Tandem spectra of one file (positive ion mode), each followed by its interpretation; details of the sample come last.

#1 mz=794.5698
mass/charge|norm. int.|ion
794.573|17|C45H81NO8P+ precursor
737.528|14|
737.469|17|
651.528|34|
605.554|17|C39H73O4+
195.001|13|
186.076|12|
185.073|12|
184.072|100|
146.979|22|
Call: Tentative composition C45H81NO8P+. Estimated probability 0.74. It comes off at 548 s.

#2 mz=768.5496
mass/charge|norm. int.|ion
628.534|51|
627.534|87|C41H71O4+
626.506|28|
599.494|18|
578.518|30|
577.515|22|C37H69O4+
521.513|17|
341.302|53|C21H41O3+
184.072|100|
164.004|43|
Call: Tentative composition C43H79NO8P+. Estimated probability 0.89. It comes off at 507 s.

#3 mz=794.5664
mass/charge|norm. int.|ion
737.529|22|
725.555|56|
721.481|22|C41H70O8P+ (loss of C4H11N)
666.481|22|C38H69NO6P+
654.547|24|
651.531|44|
606.546|33|C38H72NO4+
184.072|100|
146.979|29|
107.082|30|
Call: Ion C45H81NO8P+, likely [M+H-H2O]+ of C45H82NO9P; structure open. Estimated probability 0.74. It comes off at 605 s.

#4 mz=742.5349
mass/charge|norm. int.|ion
606.558|26|
605.551|21|C39H73O4+
603.533|80|C39H71O4+
602.529|17|
601.519|54|C39H69O4+
194.999|14|
184.071|100|
164.008|13|
120.964|19|
95.081|16|
Call: Tentative composition C41H77NO8P+. Estimated probability 0.84. It comes off at 507 s.

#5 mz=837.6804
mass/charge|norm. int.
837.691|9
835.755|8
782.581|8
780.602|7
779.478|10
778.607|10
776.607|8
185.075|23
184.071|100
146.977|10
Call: Tentative composition C49H94N2O6P+. Some main peaks are unassigned, so the spectrum may be mixed. It comes off at 555 s.

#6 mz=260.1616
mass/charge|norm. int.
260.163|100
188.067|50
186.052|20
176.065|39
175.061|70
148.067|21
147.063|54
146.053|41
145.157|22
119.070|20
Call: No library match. Formula: undetermined. Fragments with one fitting formula: 145.157 C9H21O+, 119.070 C5H11O3+. It comes off at 577 s.

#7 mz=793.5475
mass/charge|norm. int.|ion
725.552|16|
721.476|16|C41H70O8P+ (loss of C3H8N2)
666.485|23|C38H69NO6P+
654.541|17|
652.539|26|C39H75NO4P+
651.535|26|
606.551|20|
605.546|33|
185.075|20|
184.072|100|
Call: Ion C44H78N2O8P+, likely [M+NH4]+ of C44H74NO8P; structure open. This scan alone may not settle the call. Estimated probability 0.70. It comes off at 589 s.

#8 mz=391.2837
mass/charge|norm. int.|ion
333.178|9|
264.268|12|
184.962|11|
184.076|14|
150.024|12|
149.150|10|
149.046|9|
149.022|100|C8H5O3+
141.065|10|
124.996|11|
Call: Ion C24H39O4+, likely [M+H]+ of C24H38O4; structure open. Estimated probability 0.90. It comes off at 588 s.
Ranked candidates for C24H38O4 [M+H]+: 2-O-octan-3-yl 1-O-octyl benzene-1,2-dicarboxylate, CCCCCCCCOC(=O)c1ccccc1C(=O)OC(CC)CCCCC (7%) | Dioctyl Phthalate, CCCCCCCCOC(=O)c1ccccc1C(=O)OCCCCCCCC (5%) | 2-hexadecoxycarbonylbenzoic acid, CCCCCCCCCCCCCCCCOC(=O)c1ccccc1C(=O)O (4%) | not listed (84%)

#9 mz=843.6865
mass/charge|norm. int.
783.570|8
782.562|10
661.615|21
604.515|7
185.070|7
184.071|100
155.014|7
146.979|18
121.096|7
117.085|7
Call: Tentative composition C48H96N2O7P+. This scan alone may not settle the call. It comes off at 524 s.

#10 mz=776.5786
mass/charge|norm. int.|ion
774.573|6|
711.510|5|
634.585|6|
630.452|6|
603.536|6|C39H71O4+
577.514|6|C37H69O4+
340.290|6|
185.076|11|
184.072|100|
124.995|10|
Call: Likely the lipid PC 34:1;O (C42H82NO9P, [M+H]+). Estimated probability 0.74. It comes off at 497 s.

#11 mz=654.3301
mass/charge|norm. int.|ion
638.310|22|
637.303|79|C33H51O8P2+ (loss of NH3)
583.244|6|
582.245|22|
581.241|100|C29H43O8P2+ (loss of C4H11N)
526.183|7|
525.179|22|C25H35O8P2+
394.088|7|
393.088|15|
337.027|6|
Call: Tentative composition C33H54NO8P2+. This spectrum alone may not be enough to confirm it. Estimated probability 0.64. It comes off at 519 s.
Ranked candidates for C33H50O8P2 [M+NH4]+: CC(C)(C)c1ccc(OP2(=O)OCC3(CO2)COP(=O)(Oc2ccc(C(C)(C)C)cc2C(C)(C)C)OC3)c(C(C)(C)C)c1 (30%) | not listed (70%)

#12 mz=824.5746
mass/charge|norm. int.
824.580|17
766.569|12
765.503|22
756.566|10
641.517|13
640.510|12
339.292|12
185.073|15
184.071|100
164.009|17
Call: Tentative composition C46H83NO9P+. This scan alone may not settle the call. It comes off at 538 s.

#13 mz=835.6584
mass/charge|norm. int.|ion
781.562|26|
780.550|23|
777.594|18|
776.600|16|
652.592|17|
597.476|21|
185.083|17|
184.072|100|
117.090|15|C6H13O2+
99.085|15|
Call: Tentative composition C47H93N2NaO6P+. Another ion of the same compound would help confirm this. Estimated probability 0.84. It comes off at 631 s.

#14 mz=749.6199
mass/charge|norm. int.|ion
747.593|4|
694.516|4|
608.569|3|
606.555|4|C35H77NO4P+
605.547|19|
604.533|7|
561.496|4|
266.261|4|
185.074|14|
184.072|100|
Call: A weak lead: PC O-33:1, C41H82NO7P, [M+NH4]+. Estimated probability 0.57. It comes off at 566 s.

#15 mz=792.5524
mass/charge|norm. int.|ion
747.494|11|C43H72O8P+ (loss of C2H7N)
725.563|12|
652.532|11|
651.534|13|C43H71O4+
606.548|10|
605.547|12|C39H73O4+
603.525|11|
542.484|10|
185.075|17|
184.072|100|
Call: Tentative composition C45H79NO8P+. Estimated probability 0.76. It comes off at 604 s.

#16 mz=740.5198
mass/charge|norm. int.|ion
681.490|14|
603.534|67|C39H71O4+
602.517|17|
601.517|19|C39H69O4+
599.497|22|
556.499|15|
263.234|27|C18H31O+
185.072|25|
184.071|100|
164.008|19|
Call: Tentative composition C41H75NO8P+. Estimated probability 0.81. It comes off at 567 s.

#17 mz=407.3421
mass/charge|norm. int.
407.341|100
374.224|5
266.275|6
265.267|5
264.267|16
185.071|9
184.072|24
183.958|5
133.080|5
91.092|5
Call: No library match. Formula: undetermined. It comes off at 514 s.

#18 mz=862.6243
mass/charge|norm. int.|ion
845.637|18|
726.531|21|C37H76NO12+
521.507|72|
520.508|100|C34H66NO2+
503.497|18|
502.493|40|C34H64NO+
265.274|25|
264.266|36|C18H34N+
252.273|18|
184.071|22|
Call: Likely the lipid Hex2Cer 34:1;O2 (C46H87NO13, [M+H]+). Estimated probability 0.82. It comes off at 628 s.

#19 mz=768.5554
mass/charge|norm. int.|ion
629.541|13|
628.539|25|C37H75NO4P+
627.606|14|
627.534|40|C41H71O4+
625.512|15|
624.507|27|C37H71NO4P+
623.496|25|
341.302|21|C21H41O3+
184.071|100|
120.961|26|
Call: Tentative composition C43H79NO8P+. Estimated probability 0.87. It comes off at 570 s.

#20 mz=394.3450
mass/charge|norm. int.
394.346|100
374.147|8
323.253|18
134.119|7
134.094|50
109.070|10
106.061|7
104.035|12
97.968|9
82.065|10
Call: Tentative composition C28H44N+. This scan alone may not settle the call. It comes off at 635 s.

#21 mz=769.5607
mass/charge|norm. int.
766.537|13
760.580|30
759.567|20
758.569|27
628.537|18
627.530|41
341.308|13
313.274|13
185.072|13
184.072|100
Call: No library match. Formula: undetermined. Neutral losses: C2H8NO4P to 628.537. It comes off at 596 s.

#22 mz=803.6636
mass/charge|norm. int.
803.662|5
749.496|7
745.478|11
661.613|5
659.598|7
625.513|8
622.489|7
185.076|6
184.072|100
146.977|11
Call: A weak lead: SM 40:1;O3, C45H91N2O7P, [M+H]+. Estimated probability 0.63. It comes off at 513 s.

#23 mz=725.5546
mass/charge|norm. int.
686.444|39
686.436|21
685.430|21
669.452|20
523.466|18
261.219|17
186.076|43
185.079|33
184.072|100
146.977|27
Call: Tentative composition C41H78N2O6P+. This scan alone may not settle the call. It comes off at 545 s.

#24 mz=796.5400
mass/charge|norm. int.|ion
739.460|19|
737.544|12|C41H79NaO7P+ (loss of CHNO2)
736.517|14|C40H76NNaO7P+ (loss of C2H4O2)
727.552|13|
726.557|14|
725.555|17|
651.538|15|
611.482|15|
184.071|100|
146.979|23|
Call: Tentative composition C42H80NNaO9P+. Another ion of the same compound would help confirm this. Estimated probability 0.54. It comes off at 598 s.

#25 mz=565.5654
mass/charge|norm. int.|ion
426.394|17|
327.335|26|C20H43N2O+
312.329|14|
311.310|31|
310.308|83|C20H40NO+
309.322|19|
283.284|38|
282.278|100|C18H36NO+
281.292|21|C18H37N2+
117.091|12|C6H13O2+
Call: [M+H]+ of C36H72N2O2; a weak lead is N-[2-(hexadecanoylamino)ethyl]octadecanamide, CCCCCCCCCCCCCCCCCC(=O)NCCNC(=O)CCCCCCCCCCCCCCC or something close to it. This scan alone may not settle the call. Estimated probability 0.69. It comes off at 633 s.
Ranked candidates for C36H72N2O2 [M+H]+: N-[2-(hexadecanoylamino)ethyl]octadecanamide, CCCCCCCCCCCCCCCCCC(=O)NCCNC(=O)CCCCCCCCCCCCCCC (69%) | not listed (31%)

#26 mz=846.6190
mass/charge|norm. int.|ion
844.523|15|
780.543|14|
663.621|15|
662.615|42|C39H85NO4P+
661.615|19|C43H81O4+
184.105|22|
184.072|100|
168.061|14|
140.070|14|C7H10NO2+
101.058|13|
Call: Likely the lipid PS 40:1 (C46H88NO10P, [M+H]+). Estimated probability 0.74. It comes off at 487 s.

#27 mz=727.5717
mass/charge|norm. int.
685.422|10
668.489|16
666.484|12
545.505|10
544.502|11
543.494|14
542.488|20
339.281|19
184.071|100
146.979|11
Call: Ion C41H80N2O6P+, likely [M+H]+ of C41H79N2O6P; structure open. Estimated probability 0.74. It comes off at 517 s.

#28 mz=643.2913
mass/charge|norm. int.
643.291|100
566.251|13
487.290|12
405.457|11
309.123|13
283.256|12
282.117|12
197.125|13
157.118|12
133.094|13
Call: Ion C33H50NaO7P2+, likely [M+Na]+ of C33H50O7P2; structure open. Another ion of the same compound would help confirm this. Estimated probability 0.74. It comes off at 584 s.

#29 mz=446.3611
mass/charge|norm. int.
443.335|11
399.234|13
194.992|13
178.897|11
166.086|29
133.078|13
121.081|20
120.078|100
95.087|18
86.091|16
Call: Ion C28H48NO3+, likely [M+H]+ of C28H47NO3; structure open. It comes off at 590 s.

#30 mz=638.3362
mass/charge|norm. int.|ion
621.309|61|C33H51O7P2+ (loss of NH3)
565.246|62|C29H43O7P2+ (loss of C4H11N)
510.189|57|
509.185|100|C25H35O7P2+
453.123|78|C21H27O7P2+
335.179|49|C26H23+
280.115|25|
279.114|41|
271.202|40|
223.051|32|C11H12O3P+
Call: Tentative composition C33H54NO7P2+. This scan alone may not settle the call. Estimated probability 0.87. It comes off at 587 s.

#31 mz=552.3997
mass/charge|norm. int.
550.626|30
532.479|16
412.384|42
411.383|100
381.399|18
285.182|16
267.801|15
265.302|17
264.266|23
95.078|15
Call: Tentative composition C28H59NO7P+. It comes off at 559 s.

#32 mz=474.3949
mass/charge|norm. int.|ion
471.351|13|
294.941|11|
173.104|12|
166.084|27|C9H12NO2+
149.054|12|
138.132|13|
131.047|13|C9H7O+
120.078|100|
118.083|24|
103.052|12|
Call: Ion C30H52NO3+, likely [M+H]+ of C30H51NO3; structure open. Estimated probability 0.88. It comes off at 626 s.
Ranked candidates for C30H51NO3 [M+H]+: Phe-C21:0, CCCCCCCCCCCCCCCCCCCCC(=O)NC(Cc1ccccc1)C(=O)O (in silico) (8%) | propan-2-yl (2S)-2-(octadecanoylamino)-3-phenylpropanoate, CCCCCCCCCCCCCCCCCC(=O)NC(Cc1ccccc1)C(=O)OC(C)C (3%) | not listed (89%)

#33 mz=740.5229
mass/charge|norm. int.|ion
603.535|73|C39H71O4+
602.520|30|
601.513|55|
600.501|20|
599.499|20|C39H67O4+
306.277|24|C20H36NO+
186.073|24|
185.073|23|
184.072|100|
164.004|50|
Call: Tentative composition C41H75NO8P+. Class: Glycerophospholipids. Estimated probability 0.57. It comes off at 529 s.

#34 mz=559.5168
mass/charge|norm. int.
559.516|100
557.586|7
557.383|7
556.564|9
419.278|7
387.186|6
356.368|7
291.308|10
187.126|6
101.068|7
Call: Tentative composition C34H68N2NaO2+. Another ion of the same compound would help confirm this. It comes off at 634 s.

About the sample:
Organism listed for the study: Homo sapiens
Instrument: maXis
Preparation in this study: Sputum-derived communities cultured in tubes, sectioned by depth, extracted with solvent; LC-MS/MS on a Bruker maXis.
Sample: treatment: untreated; material: sputum culture section
Study: 3D WinCF Tubes
